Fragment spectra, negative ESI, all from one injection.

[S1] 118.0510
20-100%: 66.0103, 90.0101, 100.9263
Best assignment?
Ion formula C4H8NO3-; adduct and structure open. A better scan would help confirm this. The spectrum may be mixed. RT = 303 s Energy setting: 25.

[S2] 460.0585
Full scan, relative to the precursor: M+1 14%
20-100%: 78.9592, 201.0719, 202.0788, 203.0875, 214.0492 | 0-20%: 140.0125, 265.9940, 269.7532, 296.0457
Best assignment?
Formula candidates: C16H19N3O9PS- (95% of fragment height). RT = 304 s Energy setting: 40.

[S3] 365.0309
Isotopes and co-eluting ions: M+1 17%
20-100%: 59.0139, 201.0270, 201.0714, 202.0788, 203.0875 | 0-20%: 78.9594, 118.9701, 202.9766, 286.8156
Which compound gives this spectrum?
Formula candidates: C22H12Cl2F- (60% of fragment height). By mass alone: 59.0139 C2H3O2-. RT = 310 s Energy setting: 40.

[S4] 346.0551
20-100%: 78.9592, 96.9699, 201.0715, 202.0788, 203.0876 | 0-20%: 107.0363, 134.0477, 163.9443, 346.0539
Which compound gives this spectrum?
Ion formula probably C10H13N5O7P-. Some main peaks are unassigned, so the spectrum may be mixed. RT = 311 s Energy setting: 50.

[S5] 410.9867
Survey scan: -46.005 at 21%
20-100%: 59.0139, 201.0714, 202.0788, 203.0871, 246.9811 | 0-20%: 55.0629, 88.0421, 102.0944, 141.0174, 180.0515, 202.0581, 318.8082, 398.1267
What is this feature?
Formula candidates: C18H13Cl2O5S- (69% of fragment height). By mass alone: 59.0139 C2H3O2-. RT = 315 s Energy setting: 40.

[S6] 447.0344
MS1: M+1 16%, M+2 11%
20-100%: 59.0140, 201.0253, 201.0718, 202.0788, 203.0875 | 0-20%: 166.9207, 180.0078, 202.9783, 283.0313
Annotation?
By mass alone: 59.0140 C2H3O2-. RT = 315 s Energy setting: 40.

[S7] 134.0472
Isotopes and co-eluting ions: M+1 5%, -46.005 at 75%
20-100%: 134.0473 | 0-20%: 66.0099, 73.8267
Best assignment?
Ion formula C5H4N5-; adduct and structure open. A better scan would help confirm this. (p = 0.98). RT = 316 s Energy setting: 10.

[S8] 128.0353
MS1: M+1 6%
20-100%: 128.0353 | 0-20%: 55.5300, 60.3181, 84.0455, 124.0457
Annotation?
Ion formula C5H6NO3-; adduct and structure open. Another ion of the same compound would help confirm this. RT = 318 s Energy setting: 20.

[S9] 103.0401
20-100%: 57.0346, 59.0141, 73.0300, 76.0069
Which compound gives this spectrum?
Ion formula C4H7O3-; adduct and structure open. May be an in-source fragment. (p = 1.00) The spectrum may be mixed. RT = 318 s Energy setting: 40.

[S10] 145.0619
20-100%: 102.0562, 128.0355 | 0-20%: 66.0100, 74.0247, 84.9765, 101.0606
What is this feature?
Likely Glutamine, NC(=O)CCC(N)C(=O)O (C5H10N2O3, [M-H]-). (p = 0.82). RT = 319 s Energy setting: 30.
Ranked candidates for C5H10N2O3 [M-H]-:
  Glutamine, NC(=O)CCC(N)C(=O)O: 82%
  not listed: 18%

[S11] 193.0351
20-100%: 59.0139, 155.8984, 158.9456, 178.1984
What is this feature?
Ion formula probably C6H9O7-. The spectrum may be mixed. RT = 320 s Energy setting: 40.

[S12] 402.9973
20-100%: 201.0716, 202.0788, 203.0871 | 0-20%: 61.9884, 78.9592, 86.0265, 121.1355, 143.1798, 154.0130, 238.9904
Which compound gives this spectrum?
Formula candidates: C22H12BrO3- (63% of fragment height). The spectrum may be mixed. RT = 321 s Energy setting: 50.

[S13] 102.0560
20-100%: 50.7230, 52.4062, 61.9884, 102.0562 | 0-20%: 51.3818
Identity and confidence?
Ion formula C4H8NO2-; adduct and structure open. May be an in-source fragment. Some main peaks are unassigned, so the spectrum may be mixed. RT = 322 s Energy setting: 50.

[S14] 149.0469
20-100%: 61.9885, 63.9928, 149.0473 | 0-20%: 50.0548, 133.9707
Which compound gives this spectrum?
Ion formula probably C6H5N4O-. Some main peaks are unassigned, so the spectrum may be mixed. The spectrum may be mixed. RT = 322 s Energy setting: 10.

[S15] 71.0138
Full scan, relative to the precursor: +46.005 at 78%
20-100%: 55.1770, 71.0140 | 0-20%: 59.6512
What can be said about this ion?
Ion formula C3H3O2-; adduct and structure open. May be an in-source fragment. RT = 324 s Energy setting: 30.

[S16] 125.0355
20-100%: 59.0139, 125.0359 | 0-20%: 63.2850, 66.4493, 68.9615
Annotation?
C5H5N2O2-; most likely C5H6N2O2 as [M-H]-. No structure assigned. A better scan would help confirm this. (p = 0.81) The spectrum may be mixed. RT = 328 s Energy setting: 30.

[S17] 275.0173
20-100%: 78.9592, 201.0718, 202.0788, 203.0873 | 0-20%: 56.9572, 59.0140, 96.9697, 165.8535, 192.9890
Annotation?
Main product ions: 96.9697 H2O4P-, 78.9592 O3P-, 59.0140 C2H3O2-. Ion formula C6H12O10P-; adduct and structure open. Some main peaks are unassigned, so the spectrum may be mixed. The spectrum may be mixed. RT = 331 s Energy setting: 30.

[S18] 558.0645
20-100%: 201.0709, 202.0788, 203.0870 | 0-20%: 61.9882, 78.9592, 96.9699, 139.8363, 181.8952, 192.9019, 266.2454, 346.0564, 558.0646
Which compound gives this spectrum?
Ion formula probably C15H22N5O14P2-. (p = 0.66). RT = 333 s Energy setting: 30.
Ranked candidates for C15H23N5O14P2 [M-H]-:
  Adenosine 5'-diphosphoribose, Nc1ncnc2c1ncn2C1OC(COP(=O)(O)OP(=O)(O)OCC2OC(O)C(O)C2O)C(O)C1O: 29%
  1-(5-phospho-ribosyl)-5'-AMP, N=c1c2ncn(C3OC(COP(=O)(O)O)C(O)C3O)c2ncn1C1OC(COP(=O)(O)O)C(O)C1O: 4%
  not listed: 67%

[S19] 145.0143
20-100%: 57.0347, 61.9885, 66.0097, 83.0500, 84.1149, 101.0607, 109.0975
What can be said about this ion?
Ion formula probably C5H5O5-. The spectrum may be mixed. RT = 333 s Energy setting: 40.

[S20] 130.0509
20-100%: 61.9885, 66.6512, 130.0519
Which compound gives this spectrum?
Ion formula C5H8NO3-; adduct and structure open. Class: Carboxylic acids and derivatives. A better scan would help confirm this. (p = 0.98) The spectrum may be mixed. RT = 342 s Energy setting: 40.

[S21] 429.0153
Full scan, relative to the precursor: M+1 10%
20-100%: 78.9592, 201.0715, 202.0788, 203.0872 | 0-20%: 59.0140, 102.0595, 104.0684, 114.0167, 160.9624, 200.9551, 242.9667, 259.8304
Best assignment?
Reads as copper adduct ion (CuC13H20NO9S-). (p = 0.62). RT = 342 s Energy setting: 40.

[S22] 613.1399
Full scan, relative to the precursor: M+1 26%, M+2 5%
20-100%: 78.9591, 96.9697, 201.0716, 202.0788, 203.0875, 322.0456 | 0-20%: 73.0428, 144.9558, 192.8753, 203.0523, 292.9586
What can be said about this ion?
Formula candidates: C20H30N4O16P- (90% of fragment height). If right, neutral C20H31N4O16P, [M-H]-. If C20H30N4O16P-: fragment formulas: 322.0456 C9H13N3O8P-, 203.0523 C3H11N2O8-, 96.9697 H2O4P-, 78.9591 O3P-. RT = 345 s Energy setting: 40.

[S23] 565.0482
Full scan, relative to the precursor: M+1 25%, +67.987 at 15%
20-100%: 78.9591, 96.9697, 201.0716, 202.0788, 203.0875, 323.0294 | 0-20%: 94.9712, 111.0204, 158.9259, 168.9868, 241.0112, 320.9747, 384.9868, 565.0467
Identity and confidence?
Likely Uridine diphosphate glucose, O=c1nc(O)ccn1C1OC(COP(=O)(O)OP(=O)(O)OC2OC(CO)C(O)C(O)C2O)C(O)C1O or a close isomer (C15H24N2O17P2, [M-H]-). (p = 0.71). RT = 345 s Energy setting: 50.
Ranked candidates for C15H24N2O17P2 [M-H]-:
  Uridine diphosphate glucose, O=c1nc(O)ccn1C1OC(COP(=O)(O)OP(=O)(O)OC2OC(CO)C(O)C(O)C2O)C(O)C1O: 71%
  O=c1ccn(C2OC(COP(=O)(O)OP(=O)(O)OC3OC(C(O)CO)C(O)C3O)C(O)C2O)c(=O)[nH]1: 9%
  O=CC(O)C(O)C(O)C(CO)OP(=O)(OCC1OC(n2ccc(=O)[nH]c2=O)C(O)C1O)OP(=O)(O)O: 5%
  O=c1ccn(C2OC(COP(=O)(O)OP(=O)(O)OCC3(O)OC(CO)C(O)C3O)C(O)C2O)c(=O)[nH]1: 4%
  not listed: 11%

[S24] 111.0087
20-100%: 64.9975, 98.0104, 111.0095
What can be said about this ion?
Ion formula C5H3O3-; adduct and structure open. May be an in-source fragment. The spectrum may be mixed. RT = 346 s Energy setting: 30.

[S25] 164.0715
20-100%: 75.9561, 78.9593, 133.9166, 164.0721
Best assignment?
Ion formula probably C9H10NO2-. Some main peaks are unassigned, so the spectrum may be mixed. The spectrum may be mixed. RT = 347 s Energy setting: 10.

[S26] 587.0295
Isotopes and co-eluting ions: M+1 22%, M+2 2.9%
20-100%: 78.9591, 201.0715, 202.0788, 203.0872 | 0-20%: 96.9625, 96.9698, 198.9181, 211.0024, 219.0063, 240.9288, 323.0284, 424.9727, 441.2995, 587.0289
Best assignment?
Tentatively Uridine diphosphate glucose, O=c1nc(O)ccn1C1OC(COP(=O)(O)OP(=O)(O)OC2OC(CO)C(O)C(O)C2O)C(O)C1O or a related isomer (C15H24N2O17P2, [M+Na-2H]-). Another ion of the same compound would help confirm this. (p = 0.67). RT = 347 s Energy setting: 40.

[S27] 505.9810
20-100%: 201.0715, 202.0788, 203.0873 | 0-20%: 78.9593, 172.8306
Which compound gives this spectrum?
Reads as copper adduct ion (CuC17H16N2O10Cl-). (p = 0.59). RT = 350 s Energy setting: 50.

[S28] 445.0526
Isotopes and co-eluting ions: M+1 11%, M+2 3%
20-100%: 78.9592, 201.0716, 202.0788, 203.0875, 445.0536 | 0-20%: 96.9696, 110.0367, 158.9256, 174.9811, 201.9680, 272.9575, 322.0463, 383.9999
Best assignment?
Assigned ions: 201.9680 C2H6NO6P2-, 96.9696 H2O4P-, 78.9592 O3P-. Tentatively Cdp-ethanolamine, NCCOP(=O)(O)OP(=O)(O)OCC1OC(n2ccc(N)nc2=O)C(O)C1O or a related isomer (C11H20N4O11P2, [M-H]-). Class: Pyrimidine nucleotides. (p = 0.64). RT = 351 s Energy setting: 40.
Ranked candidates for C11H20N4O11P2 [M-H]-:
  Cdp-ethanolamine, NCCOP(=O)(O)OP(=O)(O)OCC1OC(n2ccc(N)nc2=O)C(O)C1O: 33%
  not listed: 67%

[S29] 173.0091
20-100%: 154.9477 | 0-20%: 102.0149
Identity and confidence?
Ion formula C6H5O6-; adduct and structure open. Another ion of the same compound would help confirm this. Some main peaks are unassigned, so the spectrum may be mixed. The spectrum may be mixed. RT = 356 s Energy setting: 40.

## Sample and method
MS platform: Thermo Orbitrap Exploris 120
Sample: method: QC scan range m/z 70-1050; run type: pooled QC; material: Colon; chromatography: HILIC; Atlantis Premier BEH Z-HILIC Column (2.1 × 100 mm, 1.7 μm)
Project: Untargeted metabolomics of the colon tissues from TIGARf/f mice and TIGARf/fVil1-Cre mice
